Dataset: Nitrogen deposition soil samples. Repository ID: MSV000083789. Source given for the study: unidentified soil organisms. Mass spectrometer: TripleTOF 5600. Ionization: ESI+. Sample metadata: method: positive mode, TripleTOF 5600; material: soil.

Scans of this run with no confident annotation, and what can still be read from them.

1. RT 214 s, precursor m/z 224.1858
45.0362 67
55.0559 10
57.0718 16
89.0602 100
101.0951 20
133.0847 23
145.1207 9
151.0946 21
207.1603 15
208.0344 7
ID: Likely Triethylene glycol monobutyl ether, CCCCOCCOCCOCCO (C10H22O4, [M+NH4]+). Much of the strong signal is not assigned to this ion.

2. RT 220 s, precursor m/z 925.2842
199.0748 16 C13H11O2+
359.0920 16 C22H15O5+
451.1213 11
453.1329 22 C28H21O6+
719.1941 8 C44H31O10+
801.2315 44 C49H37O11+
813.2250 27
831.2495 8 C50H39O12+ (C6H6O lost)
907.2741 100 C56H43O12+ (H2O lost)
925.2825 15 precursor
ID: Tentatively Kobophenol A, Oc1ccc(C2Oc3cc(O)cc(C4c5c(cc(O)cc5C5C(c6ccc(O)cc6)OC(c6ccc(O)cc6)C5c5cc(O)cc(O)c5)OC4c4ccc(O)cc4)c3C2c2cc(O)cc(O)c2)cc1 or a related isomer (C56H44O13, [M+H]+).
Candidates for C56H44O13 [M+H]+, with the chance of each: Kobophenol A, Oc1ccc(C2Oc3cc(O)cc(C4c5c(cc(O)cc5C5C(c6ccc(O)cc6)OC(c6ccc(O)cc6)C5c5cc(O)cc(O)c5)OC4c4ccc(O)cc4)c3C2c2cc(O)cc(O)c2)cc1 15%; Oc1ccc(C(O)C2c3c(C4c5cc(O)cc6c5C(c5cc(O)cc(O)c5C4c4ccc(O)cc4)C(c4ccc(O)cc4)O6)c(O)cc(O)c3C(c3ccc(O)cc3)C2c2cc(O)cc(O)c2)cc1 6%; Oc1ccc(C(O)C2c3c4c(cc(O)c3C(c3ccc(O)cc3)C2c2cc(O)cc(O)c2)OC(c2ccc(O)cc2)C4c2cc(O)cc3c2C(c2cc(O)cc(O)c2)C(c2ccc(O)cc2)O3)cc1 (in silico) 5%; none of these 74%

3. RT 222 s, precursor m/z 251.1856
45.0366 79
55.0562 8
57.0715 17
59.0512 5
89.0601 100 C4H9O2+
101.0959 17 C6H13O+
133.0862 21 C6H13O3+
145.1201 8
188.9699 5
251.1889 10
ID: Tentatively Tetraethyleneglycol monobutyl ether, CCCCOCCOCCOCCOCCO or a related isomer (C12H26O5, [M+H]+). Class: Organooxygen compounds.
Candidates for C12H26O5 [M+H]+, with the chance of each: Tetraethyleneglycol monobutyl ether, CCCCOCCOCCOCCOCCO 36%; none of these 64%

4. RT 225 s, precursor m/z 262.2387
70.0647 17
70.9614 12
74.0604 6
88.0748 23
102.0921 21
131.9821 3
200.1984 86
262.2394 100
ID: Ion formula C14H32NO3+; adduct and structure open.

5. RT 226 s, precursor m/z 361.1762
91.0536 10 C7H7+
121.0640 39 C8H9O+
123.0831 9
151.0750 100 C9H11O2+
177.0555 6 C10H9O3+
180.1021 7 C10H14NO2+
241.1238 8 C16H17O2+
283.1302 7 C13H19N2O5+ (C6H6 lost)
300.1599 12 C18H22NO3+ (CH3NO2 lost)
361.1742 76 precursor
ID: Ion formula probably C19H25N2O5+.

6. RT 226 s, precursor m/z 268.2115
45.0368 59
55.0573 9
57.0719 13
89.0609 100 C4H9O2+
101.0965 21 C6H13O+
133.0854 22 C6H13O3+
145.1230 20 C8H17O2+
177.1108 6
195.1240 18 C8H19O5+ (C4H11N lost)
251.1865 37 C12H27O5+ (NH3 lost)
ID: Likely Tetraethyleneglycol monobutyl ether, CCCCOCCOCCOCCOCCO (C12H26O5, [M+NH4]+). Class: Organooxygen compounds.
Candidates for C12H26O5 [M+NH4]+, with the chance of each: Tetraethyleneglycol monobutyl ether, CCCCOCCOCCOCCOCCO 88%; none of these 12%

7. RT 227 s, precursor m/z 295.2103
45.0362 65
55.0556 8 C4H7+
57.0728 10
73.0615 37
84.9634 10
89.0602 100 C4H9O2+
91.0524 3
101.0956 28 C6H13O+
133.0851 54 C6H13O3+
ID: Tentatively 2-[2-[2-[2-(2-butoxyethoxy)ethoxy]ethoxy]ethoxy]ethanol, CCCCOCCOCCOCCOCCOCCO (C14H30O6, [M+H]+). Class: Organooxygen compounds.
Candidates for C14H30O6 [M+H]+, with the chance of each: 2-[2-[2-[2-(2-butoxyethoxy)ethoxy]ethoxy]ethoxy]ethanol, CCCCOCCOCCOCCOCCOCCO 65%; none of these 35%

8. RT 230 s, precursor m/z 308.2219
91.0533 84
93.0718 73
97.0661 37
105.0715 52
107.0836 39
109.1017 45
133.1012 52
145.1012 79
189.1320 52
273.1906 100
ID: Ion formula probably C18H30NO3+. Much of the strong signal is not assigned to this ion.

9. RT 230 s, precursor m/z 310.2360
83.0482 27 C5H7O+
93.0707 36 C7H9+
95.0859 37 C7H11+
101.0606 100 C5H9O2+
119.0833 35
131.0850 39 C10H11+
135.0791 32 C9H11O+
149.0256 34
205.1548 40
275.2053 86
ID: Ion formula probably C18H32NO3+.

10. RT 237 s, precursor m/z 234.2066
56.0511 9
69.0723 9
88.0757 48 C4H10NO+
111.0433 20
155.0697 11
173.0817 12
186.1834 100 C11H24NO+ (CH4O2 lost)
202.0926 16
217.1058 19
234.2053 95 precursor
ID: Likely formula C12H27NO3 ([M+H]+, ion C12H28NO3+).
Candidates for C12H27NO3 [M+H]+, with the chance of each: N,N-bis(2-hydroxyethyl)octan-1-amine oxide, CCCCCCCC[N+]([O-])(CCO)CCO 48%; none of these 52%

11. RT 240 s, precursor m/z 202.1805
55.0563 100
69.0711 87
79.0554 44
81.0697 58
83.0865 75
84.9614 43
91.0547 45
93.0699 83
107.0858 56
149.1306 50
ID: Likely formula C11H23NO2 ([M+H]+, ion C11H24NO2+).

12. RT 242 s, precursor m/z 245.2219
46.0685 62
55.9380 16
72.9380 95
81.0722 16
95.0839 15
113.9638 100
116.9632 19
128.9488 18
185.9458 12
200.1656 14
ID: Neutral losses: C2H7N to 200.1656. Formula: undetermined. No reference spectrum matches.

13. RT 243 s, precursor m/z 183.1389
41.0425 21
56.9445 24
67.0553 54 C5H7+
77.0384 29 C6H5+
79.0567 49
81.0699 100 C6H9+
91.0549 43 C7H7+ (C4H12O2 lost)
93.0721 23
95.0849 41 C7H11+ (C4H8O2 lost)
97.9690 26
ID: Ion formula probably C11H19O2+. Another ion of the same compound would help confirm this.

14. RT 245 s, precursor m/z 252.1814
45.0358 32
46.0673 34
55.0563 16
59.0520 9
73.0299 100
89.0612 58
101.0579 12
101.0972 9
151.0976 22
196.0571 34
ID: Ion formula probably C11H26NO5+. Another ion of the same compound would help confirm this. Much of the strong signal is not assigned to this ion.

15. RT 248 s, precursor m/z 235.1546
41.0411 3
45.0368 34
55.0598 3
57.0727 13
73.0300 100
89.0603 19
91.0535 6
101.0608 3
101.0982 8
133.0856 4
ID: Likely formula C11H22O5 ([M+H]+, ion C11H23O5+). Much of the strong signal is not assigned to this ion.

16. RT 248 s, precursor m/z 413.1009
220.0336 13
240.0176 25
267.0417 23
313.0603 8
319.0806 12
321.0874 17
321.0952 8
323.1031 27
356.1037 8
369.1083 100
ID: Neutral losses: C6H10O4 to 267.0417. Ranked ion formulas (unconfirmed): C17H21N2O8S+ 0.22. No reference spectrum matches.

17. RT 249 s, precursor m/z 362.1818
97.0672 17
128.0507 15
129.0749 20
151.0760 29 C9H11O2+
152.0508 37 C11H6N+
155.0706 38 C8H11O3+
179.0618 29
217.0988 19
327.2093 16
345.1545 100 C16H25O8+ (NH3 lost)
ID: Ion formula C16H28NO8+; adduct and structure open. A better scan would help confirm this.

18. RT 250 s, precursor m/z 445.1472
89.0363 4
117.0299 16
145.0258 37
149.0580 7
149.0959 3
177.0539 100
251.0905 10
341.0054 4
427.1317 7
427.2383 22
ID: Ranked ion formulas (unconfirmed): C21H26NaO9+ 0.26. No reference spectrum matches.

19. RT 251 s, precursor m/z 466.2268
69.0338 97 C4H5O+
87.0452 41 C4H7O2+
155.0698 100 C8H11O3+
173.0812 40 C8H13O4+
191.0927 37 C8H15O5+
241.1131 26
259.1177 86 C12H19O6+
363.1779 32
449.1949 21
449.2083 21
ID: Tentatively CC(O)CC(=O)OC(C)CC(=O)OC(C)CC(=O)OC(C)CC(=O)OC(C)CC(=O)O (C20H32O11, [M+NH4]+). Class: Carboxylic acids and derivatives.
Candidates for C20H32O11 [M+NH4]+, with the chance of each: CC(O)CC(=O)OC(C)CC(=O)OC(C)CC(=O)OC(C)CC(=O)OC(C)CC(=O)O 68%; none of these 32%

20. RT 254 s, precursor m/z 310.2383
79.0570 26
91.0533 20 C7H7+
93.0695 24 C7H9+
95.0832 37
105.0689 24 C8H9+
107.0833 22
119.0864 21 C9H11+
229.1949 25 C17H25+ (CH7NO3 lost)
275.1986 69 C18H27O2+ (H2O + NH3 lost)
292.2254 100 C18H30NO2+ (H2O lost)
ID: Likely formula C18H31NO3 ([M+H]+, ion C18H32NO3+).

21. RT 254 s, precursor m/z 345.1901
83.0480 3
111.0407 4 C4H8NaO2+
155.0688 11
345.1878 100 precursor
ID: Likely formula C15H30O7 ([M+Na]+, ion C15H30NaO7+). Another ion of the same compound would help confirm this.

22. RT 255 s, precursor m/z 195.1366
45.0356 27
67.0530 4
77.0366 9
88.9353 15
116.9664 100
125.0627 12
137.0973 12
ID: Ion formula C12H19O2+; adduct and structure open. A better scan would help confirm this. Much of the strong signal is not assigned to this ion.

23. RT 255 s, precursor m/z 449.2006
69.0342 60 C4H5O+
87.0433 13 C4H7O2+
155.0709 100 C8H11O3+
173.0794 41 C8H13O4+
191.0997 12
241.1143 13
259.1219 61
279.1355 19
329.1937 5 C17H29O6+
345.1652 21
ID: Ion formula probably C20H33O11+. Another ion of the same compound would help confirm this.

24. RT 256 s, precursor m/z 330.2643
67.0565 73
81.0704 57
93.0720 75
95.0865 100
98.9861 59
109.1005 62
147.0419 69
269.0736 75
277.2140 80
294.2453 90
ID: Ion formula C18H36NO4+; adduct and structure open. Much of the strong signal is not assigned to this ion.

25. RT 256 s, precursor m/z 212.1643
67.0561 60
77.0396 56 C6H5+
79.0550 97 C6H7+
81.0716 100
91.0551 96 C7H7+
93.0706 71 C7H9+
95.0868 46 C7H11+
107.0864 44 C8H11+
149.1326 70 C11H17+ (CH5NO2 lost)
159.1183 46
ID: Ion formula C12H22NO2+; adduct and structure open.

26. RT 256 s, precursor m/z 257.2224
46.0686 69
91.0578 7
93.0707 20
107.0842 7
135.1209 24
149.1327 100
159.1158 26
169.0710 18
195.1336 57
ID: By mass alone: 149.1327 C11H17+. Formula: undetermined. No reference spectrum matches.

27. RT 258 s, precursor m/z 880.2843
109.0264 3
145.0269 3
169.0462 10
177.0553 47 C10H9O3+
285.0816 4 C9H17O10+
289.0986 4 C23H13+
303.0836 10 C16H15O6+
345.0973 22 C18H17O7+
557.1635 100 C28H29O12+
880.2880 9 precursor
ID: Tentatively COc1cc(C=CC(=O)OCC2OC(COC(C)=O)(OC3OC(COC(C)=O)C(OC(C)=O)C(O)C3OC(C)=O)C(OC(=O)C=Cc3ccc(O)c(OC)c3)C2O)ccc1O or a related isomer (C40H46O21, [M+NH4]+). Class: Carboxylic acids and derivatives.
Candidates for C40H46O21 [M+NH4]+, with the chance of each: COc1cc(C=CC(=O)OCC2OC(COC(C)=O)(OC3OC(COC(C)=O)C(OC(C)=O)C(O)C3OC(C)=O)C(OC(=O)C=Cc3ccc(O)c(OC)c3)C2O)ccc1O 54%; COc1cc(C=CC(=O)OCC2OC(COC(C)=O)(OC3OC(COC(C)=O)C(O)C(OC(C)=O)C3OC(C)=O)C(OC(=O)C=Cc3ccc(O)c(OC)c3)C2O)ccc1O 17%; COc1cc(C=CC(=O)OCC2OC(COC(C)=O)(OC3OC(COC(C)=O)C(OC(C)=O)C(OC(C)=O)C3O)C(OC(=O)C=Cc3ccc(O)c(OC)c3)C2O)ccc1O 16%; none of these 13%

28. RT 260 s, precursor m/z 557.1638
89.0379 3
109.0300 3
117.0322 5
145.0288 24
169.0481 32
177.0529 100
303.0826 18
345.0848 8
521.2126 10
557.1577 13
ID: Ion formula C28H29O12+; adduct and structure open.

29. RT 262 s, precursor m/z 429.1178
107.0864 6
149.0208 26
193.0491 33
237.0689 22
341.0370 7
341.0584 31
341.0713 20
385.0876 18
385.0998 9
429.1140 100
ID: Ion formula probably C22H21O9+. A better scan would help confirm this.

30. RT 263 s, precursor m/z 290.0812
168.0454 24 C11H6NO+
204.0799 14 C15H10N+ (C3H2O3 lost)
216.0788 13
217.0903 14
233.0836 28
234.0926 18 C16H12NO+ (C2O2 lost)
244.0755 15 C17H10NO+ (CH2O2 lost)
262.0864 20 C17H12NO2+ (CO lost)
272.0721 22 C18H10NO2+ (H2O lost)
290.0823 100 precursor
ID: Tentatively 2-(3-Hydroxyquinolin-2-yl)indene-1,3-dione, O=C1c2ccccc2C(=O)C1c1nc2ccccc2cc1O (C18H11NO3, [M+H]+). A better scan would help confirm this.
Candidates for C18H11NO3 [M+H]+, with the chance of each: 2-(3-Hydroxyquinolin-2-yl)indene-1,3-dione, O=C1c2ccccc2C(=O)C1c1nc2ccccc2cc1O 53%; 3-hydroxy-2-(3-hydroxyquinolin-2-yl)inden-1-one, O=C1C(c2nc3ccccc3cc2O)=C(O)c2ccccc21 3%; none of these 44%

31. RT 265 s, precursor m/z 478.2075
103.0559 33
131.0487 100 C9H7O+
133.0653 50 C9H9O+
161.0618 39
163.0739 64 C10H11O2+
179.0701 43 C10H11O3+
291.0970 55
323.1222 66
351.1277 30
443.2007 41
ID: Ion formula probably C24H32NO9+.

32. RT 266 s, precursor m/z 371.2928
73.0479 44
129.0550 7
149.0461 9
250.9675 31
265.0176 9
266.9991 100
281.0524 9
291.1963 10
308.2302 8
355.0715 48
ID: Reads as siloxane background ion.

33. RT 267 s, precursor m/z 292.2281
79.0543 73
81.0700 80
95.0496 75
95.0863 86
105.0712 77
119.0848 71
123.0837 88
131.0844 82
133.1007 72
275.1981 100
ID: By mass alone: 95.0863 C7H11+, 81.0700 C6H9+, 79.0543 C6H7+. Formula: undetermined. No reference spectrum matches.

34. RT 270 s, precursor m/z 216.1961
55.0568 100
67.0547 68 C5H7+
69.0706 94 C5H9+
79.0557 46 C6H7+
81.0711 62 C6H9+
83.0850 57 C6H11+
93.0707 46 C7H9+
95.0869 56 C7H11+
107.0850 66 C8H11+
163.1492 84 C12H19+ (2 H2O + NH3 lost)
ID: Ion formula C12H26NO2+; adduct and structure open.
Candidates for C12H25NO2 [M+H]+, with the chance of each: 12-hydroxydodecanamide, NC(=O)CCCCCCCCCCCO 15%; 3-hydroxydodecanamide, CCCCCCCCCC(O)CC(N)=O 7%; none of these 78%
